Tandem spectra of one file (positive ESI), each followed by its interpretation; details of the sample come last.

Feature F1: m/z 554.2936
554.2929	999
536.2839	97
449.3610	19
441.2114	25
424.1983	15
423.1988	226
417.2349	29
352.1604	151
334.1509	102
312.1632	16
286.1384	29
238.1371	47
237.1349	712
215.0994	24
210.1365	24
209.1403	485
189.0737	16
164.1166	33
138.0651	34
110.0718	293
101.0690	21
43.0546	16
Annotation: Ion C24H40N7O8+, likely [M+H]+ of C24H39N7O8; structure open. Class: Polypeptides. Estimated probability 0.89.
Annotated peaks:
554.2929 = C24H40N7O8+ precursor
536.2839 = C24H38N7O7+ loss of H2O
423.1988 = C18H27N6O6+ loss of C6H13NO2
352.1604 = C15H22N5O5+
334.1509 = C15H20N5O4+
286.1384 = C12H20N3O5+
237.1349 = C11H17N4O2+
110.0718 = C5H8N3+

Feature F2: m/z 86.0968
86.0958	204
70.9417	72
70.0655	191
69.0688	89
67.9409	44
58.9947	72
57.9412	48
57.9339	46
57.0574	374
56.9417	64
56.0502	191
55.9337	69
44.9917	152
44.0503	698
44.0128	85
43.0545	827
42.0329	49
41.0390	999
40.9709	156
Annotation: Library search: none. No confident formula. Mass differences fit C3H6 to 44.0503, C2H7N to 41.0390. Low-mass fragments fit 70.0655 C4H8N+, 43.0545 C3H7+, 41.0390 C3H5+.

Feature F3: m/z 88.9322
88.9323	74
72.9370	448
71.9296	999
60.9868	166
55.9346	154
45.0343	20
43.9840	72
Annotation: Likely inorganic or metal-containing ion. Estimated probability 0.80.

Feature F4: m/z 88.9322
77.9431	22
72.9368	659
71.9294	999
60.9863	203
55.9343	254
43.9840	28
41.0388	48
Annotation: Likely inorganic or metal-containing ion. Estimated probability 0.80.

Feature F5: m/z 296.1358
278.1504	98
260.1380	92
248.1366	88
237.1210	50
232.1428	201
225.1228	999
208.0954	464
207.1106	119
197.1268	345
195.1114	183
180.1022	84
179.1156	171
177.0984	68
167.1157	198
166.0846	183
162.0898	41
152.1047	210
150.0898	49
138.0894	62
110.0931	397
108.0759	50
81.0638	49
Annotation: Best ion formula, uncertain: C12H18N5O4+. This scan alone may not settle the call. Estimated probability 0.76.
Possible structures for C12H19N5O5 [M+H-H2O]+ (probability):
0.20 CC(NC(=O)C(Cc1cnc[nH]1)NC(=O)C(N)CO)C(=O)O
0.80 none of these
Annotated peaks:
225.1228 = C11H17N2O3+ loss of CHN3O
208.0954 = C9H12N4O2+•
207.1106 = C9H13N5O+•
197.1268 = C8H15N5O+•
195.1114 = C8H13N5O+•
180.1022 = C10H14NO2+ loss of C2H4N4O2
177.0984 = C5H13N4O3+ loss of C7H5NO
167.1157 = C7H13N5+•
166.0846 = C7H10N4O+•
152.1047 = C7H12N4+•

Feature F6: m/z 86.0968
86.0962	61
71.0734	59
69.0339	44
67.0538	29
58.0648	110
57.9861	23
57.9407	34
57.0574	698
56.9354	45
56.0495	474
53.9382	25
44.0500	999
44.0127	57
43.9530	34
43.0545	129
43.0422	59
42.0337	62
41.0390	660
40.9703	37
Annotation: Ion C5H12N+, likely [M+H]+ of C5H11N; structure open. Estimated probability 0.83.
Possible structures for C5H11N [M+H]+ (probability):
0.05 1-propylaziridine, CCCN1CC1
0.05 3-methylbutan-1-imine, CC(C)CC=N
0.04 pentan-2-imine, CCCC(C)=N
0.86 none of these
Annotated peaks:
86.0962 = C5H12N+ precursor
58.0648 = C3H8N+ loss of C2H4
56.0495 = C3H6N+ loss of C2H6
44.0500 = C2H6N+ loss of C3H6
43.0545 = C3H7+ loss of C2H5N
42.0337 = C2H4N+ loss of C3H8
41.0390 = C3H5+ loss of C2H7N

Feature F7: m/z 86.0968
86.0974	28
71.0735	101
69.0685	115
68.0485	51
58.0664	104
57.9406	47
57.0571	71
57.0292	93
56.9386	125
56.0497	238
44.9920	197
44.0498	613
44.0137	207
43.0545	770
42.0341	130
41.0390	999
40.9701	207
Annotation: Ion C5H12N+, likely [M+H]+ of C5H11N; structure open. Estimated probability 0.84.
Possible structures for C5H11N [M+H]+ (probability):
0.05 1-propylaziridine, CCCN1CC1
0.05 3-methylbutan-1-imine, CC(C)CC=N
0.04 pentan-2-imine, CCCC(C)=N
0.86 none of these
Annotated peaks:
56.0497 = C3H6N+ loss of C2H6
44.0498 = C2H6N+ loss of C3H6
43.0545 = C3H7+ loss of C2H5N
42.0341 = C2H4N+ loss of C3H8
41.0390 = C3H5+ loss of C2H7N

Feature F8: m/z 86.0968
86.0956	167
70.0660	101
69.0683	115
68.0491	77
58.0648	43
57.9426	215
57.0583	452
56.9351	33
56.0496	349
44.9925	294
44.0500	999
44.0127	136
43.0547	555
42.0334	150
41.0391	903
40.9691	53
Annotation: Ion C5H12N+, likely [M+H]+ of C5H11N; structure open. Estimated probability 0.85.
Possible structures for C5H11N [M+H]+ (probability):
0.05 1-propylaziridine, CCCN1CC1
0.05 3-methylbutan-1-imine, CC(C)CC=N
0.04 pentan-2-imine, CCCC(C)=N
0.86 none of these
Annotated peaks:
86.0956 = C5H12N+ precursor
58.0648 = C3H8N+ loss of C2H4
56.0496 = C3H6N+ loss of C2H6
44.0500 = C2H6N+ loss of C3H6
43.0547 = C3H7+ loss of C2H5N
42.0334 = C2H4N+ loss of C3H8
41.0391 = C3H5+ loss of C2H7N

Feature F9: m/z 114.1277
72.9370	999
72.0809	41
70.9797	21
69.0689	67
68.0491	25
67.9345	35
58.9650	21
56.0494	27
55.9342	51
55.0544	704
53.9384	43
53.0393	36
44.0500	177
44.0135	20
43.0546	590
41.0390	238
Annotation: Ion C7H16N+, likely [M+H]+ of C7H15N; structure open. Estimated probability 0.98.
Annotated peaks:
72.0809 = C4H10N+ loss of C3H6
69.0689 = C5H9+ loss of C2H7N
55.0544 = C4H7+ loss of C3H9N
44.0500 = C2H6N+ loss of C5H10
43.0546 = C3H7+ loss of C4H9N
41.0390 = C3H5+ loss of C4H11N

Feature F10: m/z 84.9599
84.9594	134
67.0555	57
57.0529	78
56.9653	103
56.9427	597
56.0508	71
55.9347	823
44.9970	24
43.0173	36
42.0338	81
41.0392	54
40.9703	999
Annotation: Likely inorganic or metal-containing ion. Estimated probability 0.80.

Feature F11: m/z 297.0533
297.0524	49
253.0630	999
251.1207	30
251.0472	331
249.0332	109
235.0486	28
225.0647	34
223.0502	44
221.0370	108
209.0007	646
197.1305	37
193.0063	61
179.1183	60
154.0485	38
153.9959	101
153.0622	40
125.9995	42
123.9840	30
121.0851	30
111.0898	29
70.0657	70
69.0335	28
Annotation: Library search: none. No confident formula. Mass differences fit CO2 to 253.0630, CH2O2 to 251.0472.

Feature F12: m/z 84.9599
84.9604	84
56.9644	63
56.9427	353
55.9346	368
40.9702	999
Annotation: Likely inorganic or metal-containing ion. Estimated probability 0.80.

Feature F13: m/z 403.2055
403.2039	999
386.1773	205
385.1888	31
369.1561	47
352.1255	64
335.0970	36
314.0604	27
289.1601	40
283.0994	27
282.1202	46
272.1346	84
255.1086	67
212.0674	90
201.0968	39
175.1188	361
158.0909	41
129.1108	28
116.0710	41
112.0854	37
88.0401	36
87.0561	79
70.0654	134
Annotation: Tentatively Asn-Asn-Arg, NC(=O)CC(N)C(=O)NC(CC(N)=O)C(=O)NC(CCCN=C(N)N)C(=O)O or a related isomer (C14H26N8O6, [M+H]+). Class: Polypeptides. Estimated probability 0.57.
Possible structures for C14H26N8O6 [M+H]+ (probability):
0.57 Asn-Asn-Arg, NC(=O)CC(N)C(=O)NC(CC(N)=O)C(=O)NC(CCCN=C(N)N)C(=O)O
0.43 none of these
Annotated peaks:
403.2039 = C14H27N8O6+ precursor
386.1773 = C14H24N7O6+ loss of NH3
282.1202 = C11H16N5O4+ loss of C3H11N3O2
272.1346 = C10H18N5O4+ loss of C4H9N3O2
255.1086 = C10H15N4O4+ loss of C4H12N4O2
212.0674 = C9H6N7+ loss of C5H21NO6
175.1188 = C6H15N4O2+
116.0710 = C5H10NO2+
88.0401 = C3H6NO2+
87.0561 = C3H7N2O+
70.0654 = C4H8N+

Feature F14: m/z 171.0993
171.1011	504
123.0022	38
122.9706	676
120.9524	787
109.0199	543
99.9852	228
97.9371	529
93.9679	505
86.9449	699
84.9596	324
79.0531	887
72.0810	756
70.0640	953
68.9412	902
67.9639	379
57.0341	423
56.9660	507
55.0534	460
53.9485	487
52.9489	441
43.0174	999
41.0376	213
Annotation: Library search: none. No confident formula. Low-mass fragments fit 43.0174 C2H3O+.

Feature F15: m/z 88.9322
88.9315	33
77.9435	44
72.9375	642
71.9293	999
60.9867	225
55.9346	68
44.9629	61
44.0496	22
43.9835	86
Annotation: Likely inorganic or metal-containing ion. Estimated probability 0.80.

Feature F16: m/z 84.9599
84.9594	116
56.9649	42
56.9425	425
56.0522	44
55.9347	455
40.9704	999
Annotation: Likely inorganic or metal-containing ion. Estimated probability 0.80.

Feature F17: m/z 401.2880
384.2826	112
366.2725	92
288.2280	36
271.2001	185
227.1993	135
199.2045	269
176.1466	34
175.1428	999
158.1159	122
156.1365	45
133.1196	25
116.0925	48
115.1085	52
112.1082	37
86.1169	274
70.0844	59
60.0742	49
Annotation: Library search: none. No confident formula.

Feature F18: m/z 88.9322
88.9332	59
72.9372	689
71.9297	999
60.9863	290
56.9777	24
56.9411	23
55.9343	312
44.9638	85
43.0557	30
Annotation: Likely inorganic or metal-containing ion. Estimated probability 0.80.

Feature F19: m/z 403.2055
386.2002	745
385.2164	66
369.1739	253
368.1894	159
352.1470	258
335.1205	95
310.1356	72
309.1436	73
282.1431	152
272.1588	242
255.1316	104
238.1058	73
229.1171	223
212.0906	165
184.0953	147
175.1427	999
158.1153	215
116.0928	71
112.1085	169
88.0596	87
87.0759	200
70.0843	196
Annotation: Ion C14H27N8O6+, likely [M+H]+ of C14H26N8O6; structure open. Class: Polypeptides. This scan alone may not settle the call. Estimated probability 0.84.
Possible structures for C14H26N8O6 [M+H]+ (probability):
0.47 Asn-Asn-Arg, NC(=O)CC(N)C(=O)NC(CC(N)=O)C(=O)NC(CCCN=C(N)N)C(=O)O
0.53 none of these
Annotated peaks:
386.2002 = C14H26N8O5+•
369.1739 = C14H23N7O5+•
282.1431 = C11H18N6O3+•
272.1588 = C10H20N6O3+•
255.1316 = C8H15N8O2+ loss of C6H12O4
229.1171 = C10H17N2O4+ loss of C4H10N6O2
184.0953 = C7H12N4O2+•

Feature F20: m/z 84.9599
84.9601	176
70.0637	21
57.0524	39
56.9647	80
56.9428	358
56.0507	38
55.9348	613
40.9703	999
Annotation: Likely inorganic or metal-containing ion. Estimated probability 0.80.

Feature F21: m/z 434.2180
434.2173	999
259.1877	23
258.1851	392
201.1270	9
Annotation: Tentatively dextrorphan O-glucuronide, CN1CCC23CCCCC2C1Cc1ccc(OC2OC(C(=O)O)C(O)C(O)C2O)cc13 or a related isomer (C23H31NO7, [M+H]+). Class: Morphinans. Estimated probability 0.68.
Possible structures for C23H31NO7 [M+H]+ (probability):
0.68 dextrorphan O-glucuronide, CN1CCC23CCCCC2C1Cc1ccc(OC2OC(C(=O)O)C(O)C(O)C2O)cc13
0.03 C[N+]1(C2OC(C(=O)[O-])C(O)C(O)C2O)CCC23CCCCC2C1Cc1ccc(O)cc13 (in silico)
0.29 none of these
Annotated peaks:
434.2173 = C23H32NO7+ precursor
258.1851 = C17H24NO+ loss of C6H8O6

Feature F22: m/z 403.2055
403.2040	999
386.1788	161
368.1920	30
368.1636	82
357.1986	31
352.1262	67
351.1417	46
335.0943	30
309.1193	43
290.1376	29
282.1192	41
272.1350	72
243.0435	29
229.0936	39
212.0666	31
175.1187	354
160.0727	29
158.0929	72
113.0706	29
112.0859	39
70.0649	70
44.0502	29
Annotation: Tentatively Asn-Asn-Arg, NC(=O)CC(N)C(=O)NC(CC(N)=O)C(=O)NC(CCCN=C(N)N)C(=O)O or a related isomer (C14H26N8O6, [M+H]+). Class: Polypeptides. Estimated probability 0.56.
Possible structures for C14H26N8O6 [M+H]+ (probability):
0.56 Asn-Asn-Arg, NC(=O)CC(N)C(=O)NC(CC(N)=O)C(=O)NC(CCCN=C(N)N)C(=O)O
0.44 none of these
Annotated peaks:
403.2040 = C14H27N8O6+ precursor
386.1788 = C14H24N7O6+ loss of NH3
357.1986 = C13H25N8O4+ loss of CH2O2
282.1192 = C11H16N5O4+ loss of C3H11N3O2
272.1350 = C10H18N5O4+ loss of C4H9N3O2
229.0936 = C8H13N4O4+ loss of C6H14N4O2
212.0666 = C8H10N3O4+ loss of C6H17N5O2
175.1187 = C6H15N4O2+
158.0929 = C6H12N3O2+
113.0706 = C5H9N2O+
112.0859 = C5H10N3+
70.0649 = C4H8N+
44.0502 = C2H6N+

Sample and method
Organism or sample type: Homo sapiens
Acquired on: 6545 Q-TOF LC/MS
Study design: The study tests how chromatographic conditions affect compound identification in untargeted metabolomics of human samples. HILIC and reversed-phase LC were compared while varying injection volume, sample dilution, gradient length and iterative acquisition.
Dose: 25 uL injection
Data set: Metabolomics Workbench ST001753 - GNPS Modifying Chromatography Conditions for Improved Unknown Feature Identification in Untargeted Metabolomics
